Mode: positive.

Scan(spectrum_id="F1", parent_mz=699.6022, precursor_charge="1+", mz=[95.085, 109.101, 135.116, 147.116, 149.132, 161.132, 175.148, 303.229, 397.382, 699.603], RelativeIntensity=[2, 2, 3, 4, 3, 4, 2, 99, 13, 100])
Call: Likely SE 29:1/18:2, CCCCCC=CCC=CCCCCCCCC(=O)OC1CCC2(C)C(=CCC3C2CCC2(C)C(C(C)CCC(CC)C(C)C)CCC32)C1 or a close isomer (C47H80O2, [M+Na]+). Likely class: Steroids and steroid derivatives. RT 1725 s.
Annotated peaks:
699.603 = C47H80NaO2+ precursor
397.382 = C29H49+
303.229 = C18H32NaO2+
161.132 = C12H17+
147.116 = C11H15+
Possible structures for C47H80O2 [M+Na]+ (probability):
0.80 SE 29:1/18:2, CCCCCC=CCC=CCCCCCCCC(=O)OC1CCC2(C)C(=CCC3C2CCC2(C)C(C(C)CCC(CC)C(C)C)CCC32)C1
0.20 not listed

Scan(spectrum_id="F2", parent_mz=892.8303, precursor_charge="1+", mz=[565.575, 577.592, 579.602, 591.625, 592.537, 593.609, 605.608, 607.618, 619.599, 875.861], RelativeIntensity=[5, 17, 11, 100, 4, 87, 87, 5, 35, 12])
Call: Composition C56H110NO6+; not identified further. Likely class: Glycerolipids. A better scan would help confirm this. RT 1724 s.
Annotated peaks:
619.599 = C41H79O3+
577.592 = C39H77O2+

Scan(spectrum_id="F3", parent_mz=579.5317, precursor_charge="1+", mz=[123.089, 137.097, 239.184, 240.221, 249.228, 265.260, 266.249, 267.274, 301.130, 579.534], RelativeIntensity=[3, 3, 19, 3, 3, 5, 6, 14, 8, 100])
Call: Composition C37H71O4+; not identified further. A better scan would help confirm this. RT 1716 s.

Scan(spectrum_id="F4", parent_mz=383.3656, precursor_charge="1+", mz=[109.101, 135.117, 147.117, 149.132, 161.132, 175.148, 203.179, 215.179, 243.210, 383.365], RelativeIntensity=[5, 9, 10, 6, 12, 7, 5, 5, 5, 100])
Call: Composition C28H47+; not identified further. Likely class: Steroids and steroid derivatives. RT 1744 s.
Annotated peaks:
383.365 = C28H47+ precursor
243.210 = C18H27+
215.179 = C16H23+
203.179 = C15H23+
175.148 = C13H19+
161.132 = C12H17+
149.132 = C11H17+
147.117 = C11H15+
135.117 = C10H15+
109.101 = C8H13+
Possible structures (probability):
0.30 Campesterol, CC(C)C(C)CCC(C)C1CCC2C3CC=C4CC(O)CCC4(C)C3CCC12C as [M+H-H2O]+
0.04 6alpha-hydroxycampestanol, CC(C)C(C)CCC(C)C1CCC2C3CC(O)C4CC(O)CCC4(C)C3CCC12C as [M+H-2H2O]+
0.66 not listed

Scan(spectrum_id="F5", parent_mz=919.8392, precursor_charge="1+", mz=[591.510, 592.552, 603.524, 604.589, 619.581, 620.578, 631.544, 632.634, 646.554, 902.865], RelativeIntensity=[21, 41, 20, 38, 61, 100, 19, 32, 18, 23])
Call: Tentative composition C57H111N2O6+. Another ion of the same compound would help confirm this. RT 1713 s.

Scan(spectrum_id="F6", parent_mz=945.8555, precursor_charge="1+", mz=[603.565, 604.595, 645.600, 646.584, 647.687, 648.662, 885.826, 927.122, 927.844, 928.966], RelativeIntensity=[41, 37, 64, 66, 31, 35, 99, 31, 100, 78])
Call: Tentative composition C59H113N2O6+. Another ion of the same compound would help confirm this. RT 1714 s.
Annotated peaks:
927.844 = C59H111N2O5+ (H2O lost)
885.826 = C58H109O5+ (CH4N2O lost)
648.662 = C43H86NO2+
645.600 = C39H81O6+
603.565 = C35H75N2O5+

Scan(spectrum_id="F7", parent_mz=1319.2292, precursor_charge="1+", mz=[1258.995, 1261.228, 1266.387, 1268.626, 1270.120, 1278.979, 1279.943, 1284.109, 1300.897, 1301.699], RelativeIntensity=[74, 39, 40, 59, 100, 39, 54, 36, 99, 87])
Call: Composition C90H160NO4+; not identified further. Another ion of the same compound would help confirm this. RT 1742 s.

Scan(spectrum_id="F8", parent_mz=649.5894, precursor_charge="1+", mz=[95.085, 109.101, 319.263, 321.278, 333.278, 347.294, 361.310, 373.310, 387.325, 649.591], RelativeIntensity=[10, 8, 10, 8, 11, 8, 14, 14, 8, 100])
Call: Tentative composition C45H77O2+. RT 1705 s.
Annotated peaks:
649.591 = C45H77O2+ precursor
387.325 = C26H43O2+
373.310 = C25H41O2+
361.310 = C24H41O2+
347.294 = C23H39O2+
333.278 = C22H37O2+
321.278 = C21H37O2+
319.263 = C21H35O2+
109.101 = C8H13+
95.085 = C7H11+

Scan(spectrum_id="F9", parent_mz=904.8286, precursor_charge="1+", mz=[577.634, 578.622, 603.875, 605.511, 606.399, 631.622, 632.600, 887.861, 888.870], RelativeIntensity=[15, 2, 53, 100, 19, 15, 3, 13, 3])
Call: Composition C57H110NO6+; not identified further. A better scan would help confirm this. RT 1707 s.

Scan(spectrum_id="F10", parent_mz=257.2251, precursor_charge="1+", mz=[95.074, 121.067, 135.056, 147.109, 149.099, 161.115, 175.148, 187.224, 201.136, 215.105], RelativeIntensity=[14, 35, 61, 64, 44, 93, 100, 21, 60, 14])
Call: Composition C19H29+; not identified further. A better scan would help confirm this. Some main peaks are unassigned, so the spectrum may be mixed. RT 1735 s.

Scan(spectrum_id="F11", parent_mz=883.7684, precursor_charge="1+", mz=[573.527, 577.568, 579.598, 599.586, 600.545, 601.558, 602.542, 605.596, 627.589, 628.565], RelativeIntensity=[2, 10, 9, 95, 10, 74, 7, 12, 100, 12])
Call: Composition C55H104NaO6+; not identified further. A better scan would help confirm this. RT 1712 s.

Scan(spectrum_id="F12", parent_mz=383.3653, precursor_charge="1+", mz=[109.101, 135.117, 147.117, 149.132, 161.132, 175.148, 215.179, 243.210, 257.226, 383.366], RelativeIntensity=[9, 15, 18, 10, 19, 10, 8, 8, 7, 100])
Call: Composition C28H47+; not identified further. RT 1714 s.
Annotated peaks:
383.366 = C28H47+ precursor
257.226 = C19H29+
243.210 = C18H27+
215.179 = C16H23+
175.148 = C13H19+
161.132 = C12H17+
149.132 = C11H17+
147.117 = C11H15+
135.117 = C10H15+
109.101 = C8H13+
Possible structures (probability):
0.30 Campesterol, CC(C)C(C)CCC(C)C1CCC2C3CC=C4CC(O)CCC4(C)C3CCC12C as [M+H-H2O]+
0.04 6alpha-hydroxycampestanol, CC(C)C(C)CCC(C)C1CCC2C3CC(O)C4CC(O)CCC4(C)C3CCC12C as [M+H-2H2O]+
0.66 not listed

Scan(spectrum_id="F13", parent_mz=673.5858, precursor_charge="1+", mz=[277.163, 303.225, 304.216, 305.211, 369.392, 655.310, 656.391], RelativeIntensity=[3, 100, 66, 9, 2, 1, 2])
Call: Tentative composition C45H78NaO2+. A better scan would help confirm this. RT 1721 s.

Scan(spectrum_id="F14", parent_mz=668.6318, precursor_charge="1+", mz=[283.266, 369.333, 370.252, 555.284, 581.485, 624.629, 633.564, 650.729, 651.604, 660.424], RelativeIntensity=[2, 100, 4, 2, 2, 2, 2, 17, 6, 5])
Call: Composition C45H82NO2+; not identified further. A better scan would help confirm this. Some main peaks are unassigned, so the spectrum may be mixed. RT 1731 s.

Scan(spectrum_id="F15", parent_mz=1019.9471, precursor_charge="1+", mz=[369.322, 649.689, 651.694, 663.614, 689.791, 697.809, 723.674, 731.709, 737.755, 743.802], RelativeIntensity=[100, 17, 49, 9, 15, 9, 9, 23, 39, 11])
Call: Tentative composition C72H123O2+. A better scan would help confirm this. RT 1743 s.

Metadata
Sample origin: Homo sapiens
Instrument: LTQ Velos ETD
Sample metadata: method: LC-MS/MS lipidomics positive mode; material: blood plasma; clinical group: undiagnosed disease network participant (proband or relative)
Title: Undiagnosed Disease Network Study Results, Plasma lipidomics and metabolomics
